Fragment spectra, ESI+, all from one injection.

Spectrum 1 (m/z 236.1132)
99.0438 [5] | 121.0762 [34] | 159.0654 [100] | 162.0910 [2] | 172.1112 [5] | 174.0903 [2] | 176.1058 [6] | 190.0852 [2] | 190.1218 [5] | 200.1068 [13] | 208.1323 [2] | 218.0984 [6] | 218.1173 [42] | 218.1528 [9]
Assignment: [M+NH4]+ of C9H14O6; best candidate, uncertain: triacetin, CC(=O)OCC(COC(C)=O)OC(C)=O. (p = 0.59). Observed at 2.4 min.
Possible structures for C9H14O6 [M+NH4]+ (probability): triacetin, CC(=O)OCC(COC(C)=O)OC(C)=O (0.59); 1,1-diacetyloxypropan-2-yl acetate, CC(=O)OC(C)C(OC(C)=O)OC(C)=O (0.11); 3,3-diacetyloxypropyl acetate, CC(=O)OCCC(OC(C)=O)OC(C)=O (0.03); not listed (0.27)
Peak formulas, by exact mass: 159.0654 = C7H11O4+ loss of C2H7NO2; 99.0438 = C5H7O2+

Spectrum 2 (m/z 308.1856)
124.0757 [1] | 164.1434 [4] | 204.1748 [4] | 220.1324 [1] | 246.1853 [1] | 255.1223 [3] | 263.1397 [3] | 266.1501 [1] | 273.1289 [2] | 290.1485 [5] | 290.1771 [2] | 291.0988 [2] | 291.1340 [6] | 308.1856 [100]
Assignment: Ion formula probably C17H26NO4+. This spectrum alone may not be enough to confirm it. Observed at 2.5 min.

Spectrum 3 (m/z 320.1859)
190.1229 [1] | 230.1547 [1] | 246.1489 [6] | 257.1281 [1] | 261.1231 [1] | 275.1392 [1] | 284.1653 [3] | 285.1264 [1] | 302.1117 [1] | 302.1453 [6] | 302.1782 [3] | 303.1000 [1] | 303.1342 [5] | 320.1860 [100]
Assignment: The ion is C18H26NO4+. A better scan would help confirm this. Observed at 2.8 min.

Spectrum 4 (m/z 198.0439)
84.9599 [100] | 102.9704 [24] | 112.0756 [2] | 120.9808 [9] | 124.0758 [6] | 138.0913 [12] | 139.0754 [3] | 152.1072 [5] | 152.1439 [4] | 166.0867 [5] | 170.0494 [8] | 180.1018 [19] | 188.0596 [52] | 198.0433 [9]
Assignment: Reads as calcium adduct ion (CaC7H12NO3+). (p = 0.66). Observed at 2.6 min.

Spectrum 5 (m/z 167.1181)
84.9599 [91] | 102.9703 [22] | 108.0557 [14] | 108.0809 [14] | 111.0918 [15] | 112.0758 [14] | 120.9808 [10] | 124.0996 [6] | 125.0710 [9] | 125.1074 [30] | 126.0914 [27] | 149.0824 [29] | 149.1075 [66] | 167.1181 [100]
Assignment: Likely formula C9H14N2O ([M+H]+, ion C9H15N2O+). (p = 0.82). Observed at 2.6 min.
Peak formulas, by exact mass: 167.1181 = precursor; 149.1075 = C9H13N2+ loss of H2O; 126.0914 = C7H12NO+ loss of C2H3N; 125.1074 = C7H13N2+ loss of C2H2O; 125.0710 = C6H9N2O+ loss of C3H6; 112.0758 = C6H10NO+ loss of C3H5N; 111.0918 = C6H11N2+ loss of C3H4O; 108.0809 = C7H10N+ loss of C2H5NO

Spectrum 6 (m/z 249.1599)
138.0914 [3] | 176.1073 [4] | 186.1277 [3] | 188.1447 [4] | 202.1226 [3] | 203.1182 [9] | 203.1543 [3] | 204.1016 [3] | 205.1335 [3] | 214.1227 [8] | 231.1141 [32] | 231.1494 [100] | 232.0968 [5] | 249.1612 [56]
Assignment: Likely formula C14H20N2O2 ([M+H]+, ion C14H21N2O2+). (p = 0.73). Observed at 2.4 min.
Peak formulas, by exact mass: 249.1612 = precursor; 231.1494 = C14H19N2O+ loss of H2O; 214.1227 = C14H16NO+ loss of H2O + NH3; 203.1182 = C12H15N2O+ loss of C2H6O

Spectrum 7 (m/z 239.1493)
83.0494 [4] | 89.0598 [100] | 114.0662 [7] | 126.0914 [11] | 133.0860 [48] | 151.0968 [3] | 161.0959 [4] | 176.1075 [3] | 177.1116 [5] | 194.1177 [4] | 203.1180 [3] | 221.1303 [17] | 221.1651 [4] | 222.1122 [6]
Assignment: By mass alone: 133.0860 C6H13O3+, 126.0914 C7H12NO+, 114.0662 C4H8N3O+, 89.0598 C4H9O2+. Observed at 2.5 min.

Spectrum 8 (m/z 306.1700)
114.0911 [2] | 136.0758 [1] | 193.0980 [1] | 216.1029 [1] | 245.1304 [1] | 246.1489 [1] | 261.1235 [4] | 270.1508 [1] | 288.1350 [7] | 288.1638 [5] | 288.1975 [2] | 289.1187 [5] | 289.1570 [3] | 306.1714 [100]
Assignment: Ion formula probably C17H24NO4+. Observed at 2.7 min.

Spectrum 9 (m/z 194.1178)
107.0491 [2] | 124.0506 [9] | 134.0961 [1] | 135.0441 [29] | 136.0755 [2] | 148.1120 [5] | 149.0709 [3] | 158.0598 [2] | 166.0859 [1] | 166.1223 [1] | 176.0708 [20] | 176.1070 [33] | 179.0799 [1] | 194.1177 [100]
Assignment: Likely formula C11H15NO2 ([M+H]+, ion C11H16NO2+). (p = 0.81). Observed at 2.3 min.
Possible structures for C11H15NO2 [M+H]+ (probability): 2-phenyl-2-(propylamino)acetic acid, CCCNC(C(=O)O)c1ccccc1 (0.11); 2-phenyl-2-(trimethylazaniumyl)acetate, C[N+](C)(C)C(C(=O)[O-])c1ccccc1 (0.07); not listed (0.82)
Peak formulas, by exact mass: 194.1177 = precursor; 176.1070 = C11H14NO+ loss of H2O; 148.1120 = C10H14N+ loss of CH2O2; 136.0755 = C8H10NO+ loss of C3H6O; 135.0441 = C8H7O2+ loss of C3H9N; 107.0491 = C7H7O+ loss of C4H9NO

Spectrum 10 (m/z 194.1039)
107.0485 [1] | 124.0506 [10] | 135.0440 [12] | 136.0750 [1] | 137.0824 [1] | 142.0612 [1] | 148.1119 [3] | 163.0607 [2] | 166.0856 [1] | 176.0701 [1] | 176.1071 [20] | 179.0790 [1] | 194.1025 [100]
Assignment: Ion formula probably C8H12N5O+. Observed at 2.3 min.

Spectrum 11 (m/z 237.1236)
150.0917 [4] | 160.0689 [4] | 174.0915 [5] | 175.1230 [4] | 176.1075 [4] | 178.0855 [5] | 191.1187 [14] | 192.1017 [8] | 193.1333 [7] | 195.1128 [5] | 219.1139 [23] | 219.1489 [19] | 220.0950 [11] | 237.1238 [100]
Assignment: The ion is C12H17N2O3+. (p = 0.99). Observed at 2.5 min.
Peak formulas, by exact mass: 237.1238 = precursor; 195.1128 = C10H15N2O2+ loss of C2H2O; 193.1333 = C11H17N2O+ loss of CO2; 192.1017 = C11H14NO2+ loss of CH3NO; 191.1187 = C11H15N2O+ loss of CH2O2; 178.0855 = C10H12NO2+ loss of C2H5NO; 176.1075 = C11H14NO+ loss of CH3NO2; 175.1230 = C11H15N2+ loss of CH2O3; 174.0915 = C11H12NO+ loss of CH5NO2; 150.0917 = C9H12NO+ loss of C3H5NO2

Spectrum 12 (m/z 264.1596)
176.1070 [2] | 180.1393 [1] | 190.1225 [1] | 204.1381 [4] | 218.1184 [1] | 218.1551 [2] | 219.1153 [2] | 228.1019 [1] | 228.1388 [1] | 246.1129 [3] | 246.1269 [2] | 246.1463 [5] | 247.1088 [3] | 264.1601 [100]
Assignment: The ion is C15H22NO3+. A better scan would help confirm this. Observed at 2.4 min.

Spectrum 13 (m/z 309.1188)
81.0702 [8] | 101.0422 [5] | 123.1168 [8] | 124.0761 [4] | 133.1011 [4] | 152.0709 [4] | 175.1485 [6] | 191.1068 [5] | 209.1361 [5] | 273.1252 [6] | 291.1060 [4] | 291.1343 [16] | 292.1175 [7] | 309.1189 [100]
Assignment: By mass alone: 152.0709 C8H10NO2+, 124.0761 C7H10NO+, 81.0702 C6H9+. Observed at 2.5 min.

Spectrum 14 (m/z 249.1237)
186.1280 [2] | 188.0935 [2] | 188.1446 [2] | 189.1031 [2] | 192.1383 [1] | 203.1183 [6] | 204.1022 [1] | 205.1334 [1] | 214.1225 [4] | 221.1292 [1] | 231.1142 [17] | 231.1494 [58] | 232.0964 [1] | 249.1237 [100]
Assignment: The ion is C13H17N2O3+. Observed at 2.5 min.

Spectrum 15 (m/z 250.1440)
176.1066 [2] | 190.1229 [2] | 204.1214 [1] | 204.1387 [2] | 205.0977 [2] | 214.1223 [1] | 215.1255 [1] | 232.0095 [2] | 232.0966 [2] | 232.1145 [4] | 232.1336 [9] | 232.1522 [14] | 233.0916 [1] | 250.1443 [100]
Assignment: Ion formula probably C14H20NO3+. Observed at 2.3 min.

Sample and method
Source given for the study: environmental samples
Instrument: Q Exactive
Sample: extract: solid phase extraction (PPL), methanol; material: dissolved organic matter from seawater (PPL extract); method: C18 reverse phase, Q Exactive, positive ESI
Dataset: Lab ETNP 2017 and 2018
MassIVE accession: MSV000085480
